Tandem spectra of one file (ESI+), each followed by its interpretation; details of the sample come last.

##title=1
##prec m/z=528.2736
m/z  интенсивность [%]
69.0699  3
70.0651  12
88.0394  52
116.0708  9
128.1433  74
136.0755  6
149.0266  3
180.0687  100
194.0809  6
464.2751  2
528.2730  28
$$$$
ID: Tentative composition C25H42N3O7S+. Confidence 0.89. It comes off at 232 s.
Fragment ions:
528.2730 C25H42N3O7S+ precursor
194.0809 C10H12NO3+
180.0687 C6H14NO3S+
136.0755 C8H10NO+
128.1433 C8H18N+
116.0708 C5H10NO2+
88.0394 C3H6NO2+
70.0651 C4H8N+

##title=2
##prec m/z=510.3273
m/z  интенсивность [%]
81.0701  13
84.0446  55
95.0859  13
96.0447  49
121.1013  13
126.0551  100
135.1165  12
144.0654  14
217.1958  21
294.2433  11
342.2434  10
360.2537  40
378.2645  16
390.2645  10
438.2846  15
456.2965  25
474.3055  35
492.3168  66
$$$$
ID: C24H48NO10+; most likely C24H47NO10 as [M+H]+. No structure assigned. Confidence 0.79. It comes off at 217 s.
Fragment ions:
492.3168 C24H46NO9+
474.3055 C24H44NO8+
456.2965 C24H42NO7+
438.2846 C24H40NO6+
390.2645 C23H36NO4+
378.2645 C22H36NO4+
360.2537 C22H34NO3+
217.1958 C16H25+
144.0654 C6H10NO3+
135.1165 C10H15+
126.0551 C6H8NO2+
121.1013 C9H13+
96.0447 C5H6NO+
95.0859 C7H11+
84.0446 C4H6NO+
81.0701 C6H9+

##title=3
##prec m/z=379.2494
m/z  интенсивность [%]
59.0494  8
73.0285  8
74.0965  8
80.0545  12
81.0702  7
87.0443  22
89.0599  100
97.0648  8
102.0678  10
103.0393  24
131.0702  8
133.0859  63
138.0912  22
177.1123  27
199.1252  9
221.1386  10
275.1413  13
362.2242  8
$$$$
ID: Tentative composition C22H35O5+. A better scan would help confirm this. Confidence 0.75. It comes off at 230 s.
Fragment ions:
131.0702 C6H11O3+
103.0393 C4H7O3+
97.0648 C6H9O+
87.0443 C4H7O2+
81.0702 C6H9+
73.0285 C3H5O2+
59.0494 C3H7O+

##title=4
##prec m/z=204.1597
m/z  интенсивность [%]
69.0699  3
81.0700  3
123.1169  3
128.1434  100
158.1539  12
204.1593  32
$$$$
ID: [M+H]+ of C10H21NO3; best candidate, uncertain: 3-amino-2-hydroxydecanoic acid, CCCCCCCC(N)C(O)C(=O)O. Confidence 0.64. It comes off at 227 s.
Ranked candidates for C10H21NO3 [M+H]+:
3-amino-2-hydroxydecanoic acid, CCCCCCCC(N)C(O)C(=O)O, p=0.64
something else, p=0.36
Fragment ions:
204.1593 C10H22NO3+ precursor
158.1539 C9H20NO+
128.1434 C8H18N+

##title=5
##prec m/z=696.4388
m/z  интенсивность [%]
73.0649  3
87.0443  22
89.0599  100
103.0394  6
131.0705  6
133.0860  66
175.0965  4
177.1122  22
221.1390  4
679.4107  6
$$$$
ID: Likely HO-PEG15-OH, OCCOCCOCCOCCOCCOCCOCCOCCOCCOCCOCCOCCOCCOCCOCCO (C30H62O16, [M+NH4]+). Likely class: Organooxygen compounds. Confidence 0.89. It comes off at 226 s.
Ranked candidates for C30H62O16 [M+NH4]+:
HO-PEG15-OH, OCCOCCOCCOCCOCCOCCOCCOCCOCCOCCOCCOCCOCCOCCOCCO, p=0.89
something else, p=0.11
Fragment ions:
679.4107 C30H63O16+
177.1122 C8H17O4+ (piece *CCOCCOCCOCCO)
175.0965 C8H15O4+
133.0860 C6H13O3+ (piece *CCOCCOCCO)
131.0705 C6H11O3+
103.0394 C4H7O3+
89.0599 C4H9O2+ (piece *CCOCCO)
87.0443 C4H7O2+

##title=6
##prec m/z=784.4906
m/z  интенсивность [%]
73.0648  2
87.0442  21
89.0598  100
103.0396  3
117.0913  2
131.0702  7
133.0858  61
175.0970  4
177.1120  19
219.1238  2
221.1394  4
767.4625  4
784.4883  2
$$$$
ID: Likely HO-PEG17-OH, OCCOCCOCCOCCOCCOCCOCCOCCOCCOCCOCCOCCOCCOCCOCCOCCOCCO (C34H70O18, [M+NH4]+). Confidence 0.87. It comes off at 232 s.
Ranked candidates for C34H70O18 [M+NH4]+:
HO-PEG17-OH, OCCOCCOCCOCCOCCOCCOCCOCCOCCOCCOCCOCCOCCOCCOCCOCCOCCO, p=0.87
something else, p=0.13
Fragment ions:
784.4883 C34H74NO18+ precursor
767.4625 C34H71O18+
221.1394 C10H21O5+ (piece *CCOCCOCCOCCOCCO)
177.1120 C8H17O4+ (piece *CCOCCOCCOCCO)
175.0970 C8H15O4+
133.0858 C6H13O3+ (piece *CCOCCOCCO)
131.0702 C6H11O3+
89.0598 C4H9O2+ (piece *CCOCCO)
87.0442 C4H7O2+

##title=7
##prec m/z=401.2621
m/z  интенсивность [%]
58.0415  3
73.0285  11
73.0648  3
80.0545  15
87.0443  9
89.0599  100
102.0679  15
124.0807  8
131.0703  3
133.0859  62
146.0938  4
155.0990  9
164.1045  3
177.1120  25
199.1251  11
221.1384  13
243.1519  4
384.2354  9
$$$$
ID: Small ions: 133.0859 C6H13O3+, 89.0599 C4H9O2+, 87.0443 C4H7O2+, 73.0285 C3H5O2+. Possible markers: 133.0859 (polyethylene glycol unit), 89.0599 (polyethylene glycol unit). It comes off at 230 s.

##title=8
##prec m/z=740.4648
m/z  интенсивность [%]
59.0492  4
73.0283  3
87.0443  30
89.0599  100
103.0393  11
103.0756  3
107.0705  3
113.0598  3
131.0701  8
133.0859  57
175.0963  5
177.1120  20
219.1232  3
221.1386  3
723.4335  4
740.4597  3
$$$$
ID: Likely HO-PEG16-OH, OCCOCCOCCOCCOCCOCCOCCOCCOCCOCCOCCOCCOCCOCCOCCOCCO (C32H66O17, [M+NH4]+). Likely class: Organooxygen compounds. Confidence 0.82. It comes off at 229 s.
Ranked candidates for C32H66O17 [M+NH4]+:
HO-PEG16-OH, OCCOCCOCCOCCOCCOCCOCCOCCOCCOCCOCCOCCOCCOCCOCCOCCO, p=0.82
something else, p=0.18
Fragment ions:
740.4597 C32H70NO17+ precursor
177.1120 C8H17O4+ (piece *CCOCCOCCOCCO)
175.0963 C8H15O4+
133.0859 C6H13O3+ (piece *CCOCCOCCO)
131.0701 C6H11O3+
103.0393 C4H7O3+
89.0599 C4H9O2+ (piece *CCOCCO)
87.0443 C4H7O2+
59.0492 C3H7O+

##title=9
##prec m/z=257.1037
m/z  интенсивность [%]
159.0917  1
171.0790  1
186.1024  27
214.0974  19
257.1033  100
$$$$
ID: Likely Lumiflavin, Cc1cc2nc3c(O)nc(=O)nc-3n(C)c2cc1C (C13H12N4O2, [M+H]+). Likely class: Pteridines and derivatives. Confidence 0.82. It comes off at 221 s.
Ranked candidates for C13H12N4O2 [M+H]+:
Lumiflavin, Cc1cc2nc3c(O)nc(=O)nc-3n(C)c2cc1C, p=0.82
something else, p=0.18
Fragment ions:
257.1033 C13H13N4O2+ precursor
214.0974 C12H12N3O+
186.1024 C11H12N3+

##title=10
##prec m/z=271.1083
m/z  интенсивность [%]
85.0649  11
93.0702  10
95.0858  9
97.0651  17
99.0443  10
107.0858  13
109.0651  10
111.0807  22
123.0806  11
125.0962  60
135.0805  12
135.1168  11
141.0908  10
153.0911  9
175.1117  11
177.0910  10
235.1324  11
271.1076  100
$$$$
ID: Mass differences fit HCl to 235.1324. Small ions: 135.1168 C10H15+, 135.0805 C9H11O+, 125.0962 C8H13O+, 123.0806 C8H11O+, 111.0807 C7H11O+, 109.0651 C7H9O+, 107.0858 C8H11+, 99.0443 C5H7O2+, 97.0651 C6H9O+, 95.0858 C7H11+, 93.0702 C7H9+, 85.0649 C5H9O+. It comes off at 216 s.

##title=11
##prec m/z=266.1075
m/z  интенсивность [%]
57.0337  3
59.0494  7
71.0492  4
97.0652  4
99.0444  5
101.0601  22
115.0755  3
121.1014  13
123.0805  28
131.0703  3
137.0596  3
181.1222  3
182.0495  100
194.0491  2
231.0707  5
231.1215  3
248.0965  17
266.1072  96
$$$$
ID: Likely CSc1nc(NCC=C(C)CO)c2[nH]cnc2n1 (C11H15N5OS, [M+H]+). Likely class: Imidazopyrimidines. Confidence 0.73. It comes off at 226 s.
Ranked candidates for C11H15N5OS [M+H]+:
CSc1nc(NCC=C(C)CO)c2[nH]cnc2n1, p=0.73
CSc1nc(NC(O)C=C(C)C)c2[nH]cnc2n1, p=0.03
something else, p=0.24
Fragment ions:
266.1072 C11H16N5OS+ precursor
248.0965 C11H14N5S+
231.0707 C11H11N4S+
182.0495 C6H8N5S+ (piece *Nc1nc(SC)nc2nc[nH]c12)
123.0805 C8H11O+
97.0652 C6H9O+
71.0492 C4H7O+ (piece *C=C(C)CO)
59.0494 C3H7O+

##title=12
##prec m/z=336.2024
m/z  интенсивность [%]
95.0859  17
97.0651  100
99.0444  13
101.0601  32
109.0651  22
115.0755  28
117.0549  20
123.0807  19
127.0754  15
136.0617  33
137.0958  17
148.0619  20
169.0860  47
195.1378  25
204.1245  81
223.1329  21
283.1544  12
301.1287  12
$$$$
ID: C15H30NO7+; most likely C15H26O7 as [M+NH4]+. No structure assigned. Confidence 0.80. It comes off at 224 s.
Fragment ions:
283.1544 C15H23O5+
223.1329 C13H19O3+
195.1378 C12H19O2+
169.0860 C9H13O3+
137.0958 C9H13O+
127.0754 C7H11O2+
123.0807 C8H11O+
117.0549 C5H9O3+
115.0755 C6H11O2+
109.0651 C7H9O+
101.0601 C5H9O2+
99.0444 C5H7O2+
97.0651 C6H9O+
95.0859 C7H11+

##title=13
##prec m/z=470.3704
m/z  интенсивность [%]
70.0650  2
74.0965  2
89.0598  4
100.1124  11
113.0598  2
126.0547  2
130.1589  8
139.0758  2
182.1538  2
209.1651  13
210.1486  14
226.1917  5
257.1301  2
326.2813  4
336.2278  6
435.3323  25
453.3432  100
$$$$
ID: [M+NH4]+ of C24H44N4O4; best candidate, uncertain: O=C1CCCCC(=O)NCCCCCCNC(=O)CCCCC(=O)NCCCCCCN1. Confidence 0.65. It comes off at 223 s.
Ranked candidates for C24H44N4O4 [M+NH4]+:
O=C1CCCCC(=O)NCCCCCCNC(=O)CCCCC(=O)NCCCCCCN1, p=0.65
something else, p=0.35
Fragment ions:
453.3432 C24H45N4O4+
435.3323 C24H43N4O3+
226.1917 C12H24N3O+
210.1486 C12H20NO2+
209.1651 C12H21N2O+
130.1589 C8H20N+
100.1124 C6H14N+

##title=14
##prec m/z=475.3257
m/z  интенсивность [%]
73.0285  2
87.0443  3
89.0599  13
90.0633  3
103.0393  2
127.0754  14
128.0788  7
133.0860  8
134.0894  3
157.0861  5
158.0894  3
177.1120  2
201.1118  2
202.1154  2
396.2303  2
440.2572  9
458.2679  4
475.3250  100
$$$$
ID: [M+Na]+ of C24H44N4O4; best candidate, uncertain: O=C1CCCCC(=O)NCCCCCCNC(=O)CCCCC(=O)NCCCCCCN1. Likely class: Lactams. This ion alone may not settle the call. Confidence 0.62. It comes off at 223 s.
Fragment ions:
475.3250 C24H44N4NaO4+ precursor
202.1154 C6H17N3NaO3+
158.0894 C4H13N3NaO2+
157.0861 C8H13O3+
127.0754 C7H11O2+
103.0393 C4H7O3+
87.0443 C4H7O2+
73.0285 C3H5O2+

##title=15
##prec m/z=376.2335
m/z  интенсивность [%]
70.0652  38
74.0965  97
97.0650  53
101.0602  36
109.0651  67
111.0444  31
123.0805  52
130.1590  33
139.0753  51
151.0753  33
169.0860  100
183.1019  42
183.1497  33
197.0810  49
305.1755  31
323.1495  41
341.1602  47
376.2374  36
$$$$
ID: Tentative composition C18H34NO7+. Confidence 0.76. It comes off at 216 s.
Fragment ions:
376.2374 C18H34NO7+ precursor
305.1755 C18H25O4+
197.0810 C10H13O4+
183.1019 C10H15O3+
169.0860 C9H13O3+
151.0753 C9H11O2+
139.0753 C8H11O2+
123.0805 C8H11O+
111.0444 C6H7O2+
109.0651 C7H9O+
101.0602 C5H9O2+
97.0650 C6H9O+

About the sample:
Source given for the study: Cyanobacteria
Instrument: Q Exactive
Study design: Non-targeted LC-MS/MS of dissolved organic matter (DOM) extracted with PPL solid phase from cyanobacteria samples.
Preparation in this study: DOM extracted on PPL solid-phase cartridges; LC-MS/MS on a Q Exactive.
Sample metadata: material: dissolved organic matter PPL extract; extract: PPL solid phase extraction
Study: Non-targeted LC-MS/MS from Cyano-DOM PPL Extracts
